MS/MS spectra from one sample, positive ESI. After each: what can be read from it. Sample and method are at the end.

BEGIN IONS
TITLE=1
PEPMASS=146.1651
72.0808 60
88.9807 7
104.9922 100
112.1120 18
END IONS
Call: Best ion formula, uncertain: C7H20N3+. Much of the strong signal is not assigned to this ion. The spectrum may be mixed. RT 12.4 min. Energy setting: 40.

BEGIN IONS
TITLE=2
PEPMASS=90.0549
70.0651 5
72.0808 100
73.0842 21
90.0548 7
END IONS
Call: The ion is C3H8NO2+. Much of the strong signal is not assigned to this ion. RT 12.3 min. Energy setting: 40.

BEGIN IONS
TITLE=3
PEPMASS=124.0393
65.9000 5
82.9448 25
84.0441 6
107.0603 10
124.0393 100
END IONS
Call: The ion is C6H6NO2+. This scan alone may not settle the call. RT 12.3 min. Energy setting: 40.

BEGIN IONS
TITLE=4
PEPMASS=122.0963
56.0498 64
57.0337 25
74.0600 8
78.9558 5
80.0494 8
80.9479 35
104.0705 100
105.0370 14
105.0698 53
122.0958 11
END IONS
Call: The ion is C8H12N+. The spectrum may be mixed. RT 12.5 min. Energy setting: 40.

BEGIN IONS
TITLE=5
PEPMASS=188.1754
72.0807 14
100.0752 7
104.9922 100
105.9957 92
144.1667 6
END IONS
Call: Best ion formula, uncertain: C9H22N3O+. Much of the strong signal is not assigned to this ion. The spectrum may be mixed. RT 12.5 min. Energy setting: 40.

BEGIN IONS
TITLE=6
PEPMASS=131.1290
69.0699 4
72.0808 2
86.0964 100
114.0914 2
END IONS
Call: Ion C5H15N4+, likely [M+H]+ of C5H14N4; structure open. The spectrum may be mixed. RT 12.4 min. Energy setting: 40.

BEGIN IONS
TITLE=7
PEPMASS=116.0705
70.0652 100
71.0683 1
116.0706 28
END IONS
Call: [M+H]+ of C5H9NO2; probably Proline, O=C(O)C1CCCN1 or a near isomer. Class: Carboxylic acids and derivatives. RT 12.4 min. Energy setting: 40.
Fragment ions: 116.0706: precursor; 70.0652: C4H8N+ (loss of CH2O2)
Ranked candidates for C5H9NO2 [M+H]+: Proline, O=C(O)C1CCCN1 0.46; something else 0.54

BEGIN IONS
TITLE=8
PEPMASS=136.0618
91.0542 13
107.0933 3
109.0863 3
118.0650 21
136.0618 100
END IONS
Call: The ion is C5H6N5+. This scan alone may not settle the call. The spectrum may be mixed. RT 12.4 min. Energy setting: 40.

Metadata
Source: Mus musculus
MS platform: Thermo Q Exactive Orbitrap
Sample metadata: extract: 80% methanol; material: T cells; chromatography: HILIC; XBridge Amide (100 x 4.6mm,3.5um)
